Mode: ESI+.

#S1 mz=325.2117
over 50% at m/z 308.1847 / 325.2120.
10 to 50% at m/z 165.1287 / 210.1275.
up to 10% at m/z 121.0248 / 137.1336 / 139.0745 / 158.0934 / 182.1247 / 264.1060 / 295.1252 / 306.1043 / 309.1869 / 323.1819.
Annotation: Best ion formula, uncertain: C17H29N2O4+. It comes off at 196 s.
Fragment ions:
- 325.2120 = C17H29N2O4+ precursor
- 308.1847 = C17H26NO4+ (loss of NH3)
- 139.0745 = C8H11O2+

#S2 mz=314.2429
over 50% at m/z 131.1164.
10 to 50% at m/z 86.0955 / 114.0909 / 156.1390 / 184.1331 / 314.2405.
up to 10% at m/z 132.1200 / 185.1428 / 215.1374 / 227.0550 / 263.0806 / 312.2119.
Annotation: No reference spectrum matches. Formula candidates: C16H32N3O3+ 0.24. Fragments with one fitting formula: 114.0909 C6H12NO+, 86.0955 C5H12N+. It comes off at 197 s.

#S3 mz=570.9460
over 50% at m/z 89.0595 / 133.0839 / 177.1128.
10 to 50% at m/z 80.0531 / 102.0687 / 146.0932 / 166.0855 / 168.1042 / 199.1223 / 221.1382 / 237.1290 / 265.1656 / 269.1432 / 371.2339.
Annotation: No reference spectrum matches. Formula: undetermined. Fragments with one fitting formula: 89.0595 C4H9O2+. It comes off at 262 s.

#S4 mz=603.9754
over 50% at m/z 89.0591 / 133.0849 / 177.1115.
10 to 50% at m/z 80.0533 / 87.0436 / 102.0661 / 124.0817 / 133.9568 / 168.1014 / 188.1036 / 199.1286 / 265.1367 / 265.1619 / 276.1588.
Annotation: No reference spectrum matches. Formula: undetermined. Fragments with one fitting formula: 168.1014 C9H14NO2+, 89.0591 C4H9O2+, 87.0436 C4H7O2+. It comes off at 264 s.

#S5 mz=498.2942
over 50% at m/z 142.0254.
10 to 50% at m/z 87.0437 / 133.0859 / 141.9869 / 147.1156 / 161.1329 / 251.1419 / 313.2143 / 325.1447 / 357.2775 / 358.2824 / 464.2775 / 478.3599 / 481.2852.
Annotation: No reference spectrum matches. Formula: undetermined. Fragments with one fitting formula: 147.1156 C11H15+, 87.0437 C4H7O2+. It comes off at 264 s.

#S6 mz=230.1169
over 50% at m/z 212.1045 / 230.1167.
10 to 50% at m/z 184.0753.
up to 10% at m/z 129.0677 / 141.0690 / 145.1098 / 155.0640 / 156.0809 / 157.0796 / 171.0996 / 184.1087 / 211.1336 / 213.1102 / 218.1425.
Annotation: Composition C14H16NO2+; not identified further. This scan alone may not settle the call. It comes off at 265 s.
Fragment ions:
- 230.1167 = C14H16NO2+ precursor
- 212.1045 = C14H14NO+ (loss of H2O)
- 184.0753 = C12H10NO+ (loss of C2H6O)
- 141.0690 = C11H9+ (loss of C3H7NO2)

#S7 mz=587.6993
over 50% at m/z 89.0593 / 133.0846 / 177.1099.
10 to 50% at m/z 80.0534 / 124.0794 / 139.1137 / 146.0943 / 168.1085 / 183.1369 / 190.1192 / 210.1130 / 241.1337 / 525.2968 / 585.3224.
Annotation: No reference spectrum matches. Formula: undetermined. Fragments with one fitting formula: 89.0593 C4H9O2+. It comes off at 279 s.

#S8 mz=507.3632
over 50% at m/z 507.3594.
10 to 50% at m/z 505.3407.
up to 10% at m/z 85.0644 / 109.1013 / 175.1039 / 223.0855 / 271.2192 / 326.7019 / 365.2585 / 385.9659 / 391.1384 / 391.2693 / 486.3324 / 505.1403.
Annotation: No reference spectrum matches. Formula: undetermined. Fragments with one fitting formula: 109.1013 C8H13+, 85.0644 C5H9O+. It comes off at 298 s.

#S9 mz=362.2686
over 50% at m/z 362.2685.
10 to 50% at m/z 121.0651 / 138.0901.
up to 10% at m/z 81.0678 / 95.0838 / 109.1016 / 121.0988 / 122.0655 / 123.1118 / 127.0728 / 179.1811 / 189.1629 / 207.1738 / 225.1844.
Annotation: Best ion formula, uncertain: C22H36NO3+. This scan alone may not settle the call. It comes off at 339 s.

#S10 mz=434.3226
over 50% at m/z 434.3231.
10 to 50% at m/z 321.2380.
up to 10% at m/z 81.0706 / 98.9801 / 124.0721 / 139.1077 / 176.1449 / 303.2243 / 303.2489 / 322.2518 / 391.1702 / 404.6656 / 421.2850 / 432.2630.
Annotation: Best ion formula, uncertain: C24H45NNaO4+. This ion alone may not settle the call. It comes off at 404 s.

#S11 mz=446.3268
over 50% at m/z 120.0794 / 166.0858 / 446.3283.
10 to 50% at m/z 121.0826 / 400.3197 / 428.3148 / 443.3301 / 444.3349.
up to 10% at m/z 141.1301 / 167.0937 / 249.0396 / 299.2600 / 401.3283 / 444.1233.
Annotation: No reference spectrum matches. Formula: undetermined. Precursor loses H2O to 428.3148, CH2O2 to 400.3197. Fragments with one fitting formula: 166.0858 C9H12NO2+, 120.0794 C8H10N+. It comes off at 405 s.

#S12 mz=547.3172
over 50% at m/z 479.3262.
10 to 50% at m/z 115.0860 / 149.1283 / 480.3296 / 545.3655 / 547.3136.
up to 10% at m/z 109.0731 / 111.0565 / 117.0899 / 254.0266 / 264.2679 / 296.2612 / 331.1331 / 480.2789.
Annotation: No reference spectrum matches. Formula: undetermined. Fragments with one fitting formula: 115.0860 C5H11N2O+. It comes off at 570 s.

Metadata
Sample origin: Homo sapiens
Acquired on: maXis
Study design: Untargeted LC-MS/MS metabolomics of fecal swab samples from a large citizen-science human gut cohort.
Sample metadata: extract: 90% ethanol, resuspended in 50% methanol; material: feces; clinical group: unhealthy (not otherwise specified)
Project: AmericanGut3K dataset
